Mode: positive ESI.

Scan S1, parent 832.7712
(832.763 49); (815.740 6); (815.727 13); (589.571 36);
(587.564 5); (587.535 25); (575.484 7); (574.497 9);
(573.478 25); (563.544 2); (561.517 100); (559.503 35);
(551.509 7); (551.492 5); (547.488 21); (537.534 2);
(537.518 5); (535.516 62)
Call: Best ion formula, uncertain: C53H102NO5+. tR 10.5 min.

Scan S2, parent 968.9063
(951.876 53) = C63H115O5+ (NH3 lost); (697.654 6) = C47H85O3+; (695.634 12) = C47H83O3+; (673.652 10) = C45H85O3+;
(673.628 4); (671.634 100) = C45H83O3+; (669.639 8) = C42H85O5+; (669.614 45);
(663.629 4) = C43H83O4+; (653.551 3); (627.506 8); (622.620 6);
(619.600 11) = C41H79O3+; (603.518 3); (601.512 11) = C38H67NO4+•; (600.515 5);
(600.487 3); (599.503 18) = C39H67O4+; (591.567 10); (573.494 4);
(315.266 3); (88.117 7)
Call: Best ion formula, uncertain: C63H118NO5+. This ion alone may not settle the call. tR 11.3 min.

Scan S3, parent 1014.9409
(1014.938 100) = C65H124NO6+ precursor; (997.863 1); (997.839 1); (997.743 1);
(786.777 1) = C52H100NO3+; (786.752 1) = C48H100NO6+; (760.750 2); (759.734 1);
(758.738 1) = C50H96NO3+; (758.718 1); (734.723 1); (732.706 1);
(605.554 1); (102.128 14); (88.113 4)
Call: Best ion formula, uncertain: C65H124NO6+. tR 10.8 min.

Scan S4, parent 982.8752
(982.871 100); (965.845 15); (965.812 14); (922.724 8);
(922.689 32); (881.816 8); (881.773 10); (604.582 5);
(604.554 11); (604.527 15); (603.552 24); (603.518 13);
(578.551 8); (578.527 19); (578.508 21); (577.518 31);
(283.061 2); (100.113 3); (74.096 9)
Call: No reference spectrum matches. No formula scored well. Low-mass fragments fit 100.113 C6H14N+, 74.096 C4H12N+. tR 10.5 min.

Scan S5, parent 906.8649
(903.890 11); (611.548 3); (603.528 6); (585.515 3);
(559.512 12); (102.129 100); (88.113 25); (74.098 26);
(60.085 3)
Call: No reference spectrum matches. No formula scored well. Low-mass fragments fit 102.129 C6H16N+, 88.113 C5H14N+, 74.098 C4H12N+. tR 10.3 min.

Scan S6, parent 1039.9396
(1039.933 100) = C66H123N2O6+ precursor; (1022.934 10) = C66H122N2O5+•; (1022.891 18); (881.743 11) = C56H99NO6+•;
(741.668 4) = C44H89N2O6+; (740.651 8); (687.618 4) = C44H81NO4+•; (663.601 4) = C41H79N2O4+;
(661.634 2) = C47H81O+; (653.561 4) = C42H73N2O3+; (633.602 2) = C45H77O+; (633.576 5) = C36H77N2O6+;
(605.551 2); (602.530 2) = C39H70O4+•; (577.501 6); (316.281 1);
(88.112 2) = C5H14N+; (59.063 1)
Call: The ion is C66H123N2O6+. This ion alone may not settle the call. tR 11.2 min.

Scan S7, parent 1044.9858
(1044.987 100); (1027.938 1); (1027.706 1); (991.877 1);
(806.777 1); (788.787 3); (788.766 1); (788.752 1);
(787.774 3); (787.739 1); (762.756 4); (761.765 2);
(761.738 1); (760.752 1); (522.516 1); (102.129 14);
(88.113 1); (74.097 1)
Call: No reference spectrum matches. No formula scored well. Low-mass fragments fit 102.129 C6H16N+, 88.113 C5H14N+, 74.097 C4H12N+. tR 11.3 min.

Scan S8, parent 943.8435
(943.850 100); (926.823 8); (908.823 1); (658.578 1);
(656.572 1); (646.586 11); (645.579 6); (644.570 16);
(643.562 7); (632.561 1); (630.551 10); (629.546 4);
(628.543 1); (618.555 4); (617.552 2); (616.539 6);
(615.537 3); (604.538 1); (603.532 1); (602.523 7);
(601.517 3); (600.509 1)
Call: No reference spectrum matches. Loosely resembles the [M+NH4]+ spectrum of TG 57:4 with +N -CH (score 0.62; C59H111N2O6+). No formula scored well. Neutral losses: NH3 to 926.823. tR 10.7 min.

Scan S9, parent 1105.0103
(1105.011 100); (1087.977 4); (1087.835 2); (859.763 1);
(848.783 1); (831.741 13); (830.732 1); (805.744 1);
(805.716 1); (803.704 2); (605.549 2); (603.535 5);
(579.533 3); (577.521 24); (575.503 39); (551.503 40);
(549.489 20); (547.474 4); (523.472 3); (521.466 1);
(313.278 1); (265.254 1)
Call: The ion is C69H134NO8+. Much of the strong signal is not assigned to this ion. tR 11.2 min.

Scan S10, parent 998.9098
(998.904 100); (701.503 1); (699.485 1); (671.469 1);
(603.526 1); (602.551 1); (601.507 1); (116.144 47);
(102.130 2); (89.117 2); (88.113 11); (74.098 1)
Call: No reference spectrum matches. No formula scored well. Low-mass fragments fit 116.144 C7H18N+, 88.113 C5H14N+. tR 10.4 min.

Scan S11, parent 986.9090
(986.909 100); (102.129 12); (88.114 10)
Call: Best ion formula, uncertain: C63H120NO6+. tR 10.6 min.

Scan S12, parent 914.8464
(906.876 5); (897.829 42) = C59H109O5+ (NH3 lost); (669.616 7) = C45H81O3+; (657.577 5);
(655.570 7); (643.602 25) = C43H79O3+; (641.587 14) = C43H77O3+; (633.582 8) = C41H77O4+;
(629.540 7); (628.539 6); (627.538 11); (617.586 100) = C41H77O3+;
(615.570 62) = C41H75O3+; (607.567 13) = C39H75O4+; (605.551 13) = C39H73O4+; (601.512 13) = C38H67NO4+•;
(591.570 12) = C39H75O3+; (589.556 15) = C39H73O3+; (587.532 5); (577.524 10) = C37H69O4+;
(573.494 4); (563.534 9)
Call: C59H112NO5+; most likely C59H108O5 as [M+NH4]+. No structure assigned. tR 11.0 min.

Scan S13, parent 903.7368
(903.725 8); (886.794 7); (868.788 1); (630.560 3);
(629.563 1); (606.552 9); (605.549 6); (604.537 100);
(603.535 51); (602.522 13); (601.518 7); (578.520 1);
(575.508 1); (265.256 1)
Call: Best ion formula, uncertain: C57H100NaO6+. tR 11.4 min.

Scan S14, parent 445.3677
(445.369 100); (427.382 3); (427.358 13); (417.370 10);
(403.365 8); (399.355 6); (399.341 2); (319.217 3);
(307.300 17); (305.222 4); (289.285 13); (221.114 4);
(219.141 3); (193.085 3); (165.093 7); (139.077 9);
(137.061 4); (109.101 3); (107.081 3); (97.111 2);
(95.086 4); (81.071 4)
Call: The ion is C29H49O3+. This scan alone may not settle the call. tR 10.9 min.

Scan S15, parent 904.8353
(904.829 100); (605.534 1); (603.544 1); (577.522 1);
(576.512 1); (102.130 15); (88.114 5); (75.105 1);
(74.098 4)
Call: Best ion formula, uncertain: C57H110NO6+. This scan alone may not settle the call. tR 10.1 min.

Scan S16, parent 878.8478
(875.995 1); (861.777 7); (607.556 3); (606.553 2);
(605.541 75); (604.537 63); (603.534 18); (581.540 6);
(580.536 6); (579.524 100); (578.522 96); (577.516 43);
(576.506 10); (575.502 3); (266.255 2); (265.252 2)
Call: Best ion formula, uncertain: C56H112NO5+. tR 10.5 min.

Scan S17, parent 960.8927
(960.892 100) = C61H118NO6+ precursor; (703.560 1); (623.500 1); (606.549 1) = C38H72NO4+;
(579.541 1); (577.501 1); (102.129 2); (100.114 3);
(88.113 11); (74.098 2)
Call: Best ion formula, uncertain: C61H118NO6+. tR 10.7 min.

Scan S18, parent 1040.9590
(1040.960 100) = C67H126NO6+ precursor; (1023.936 9) = C67H123O6+ (NH3 lost); (1005.923 1) = C67H121O5+ (H2O + NH3 lost); (769.703 1) = C51H93O4+;
(743.690 14) = C49H91O4+; (741.676 12) = C49H89O4+; (739.653 1); (717.676 2) = C47H89O4+;
(715.662 4) = C47H87O4+; (713.648 2) = C47H85O4+; (711.618 1); (689.655 1);
(687.630 1) = C45H83O4+; (685.615 1) = C45H81O4+; (655.564 3) = C43H75O4+; (631.570 1) = C41H75O4+;
(629.554 2) = C41H73O4+; (627.535 4) = C41H71O4+; (603.535 2) = C39H71O4+; (601.518 8) = C39H69O4+;
(599.509 1); (573.489 1) = C37H65O4+
Call: Best ion formula, uncertain: C67H126NO6+. tR 11.6 min.

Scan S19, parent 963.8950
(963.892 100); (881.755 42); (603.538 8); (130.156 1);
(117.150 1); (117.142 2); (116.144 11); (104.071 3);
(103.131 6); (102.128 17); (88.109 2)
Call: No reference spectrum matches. No formula scored well. Low-mass fragments fit 116.144 C7H18N+, 104.071 C4H10NO2+, 102.128 C6H16N+. tR 10.6 min.

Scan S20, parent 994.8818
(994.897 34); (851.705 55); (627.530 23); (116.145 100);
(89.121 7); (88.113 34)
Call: Best ion formula, uncertain: C64H116NO6+. This scan alone may not settle the call. tR 10.1 min.

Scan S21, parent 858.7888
(841.787 2); (841.769 2); (841.720 2); (601.975 1);
(601.518 100) = C39H69O4+; (576.613 1); (575.506 12) = C37H67O4+; (573.491 13) = C37H65O4+;
(561.488 2); (263.232 1); (240.271 3)
Call: Best ion formula, uncertain: C55H104NO5+. tR 10.7 min.

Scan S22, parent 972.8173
(955.778 24); (955.663 4); (937.763 6); (913.712 5);
(847.544 5); (675.582 4); (673.531 9); (653.548 4) = C41H74NaO4+;
(651.537 16); (649.524 5); (627.542 50); (625.545 6) = C38H73O6+;
(625.517 15) = C39H70NaO4+; (623.510 4); (575.521 5); (313.254 5) = C22H33O+;
(203.179 5); (144.106 4); (118.149 4); (117.147 26);
(116.144 100) = C7H18N+; (102.091 6) = C5H12NO+
Call: Best ion formula, uncertain: C58H111NNaO8+. This ion alone may not settle the call. tR 10.1 min.

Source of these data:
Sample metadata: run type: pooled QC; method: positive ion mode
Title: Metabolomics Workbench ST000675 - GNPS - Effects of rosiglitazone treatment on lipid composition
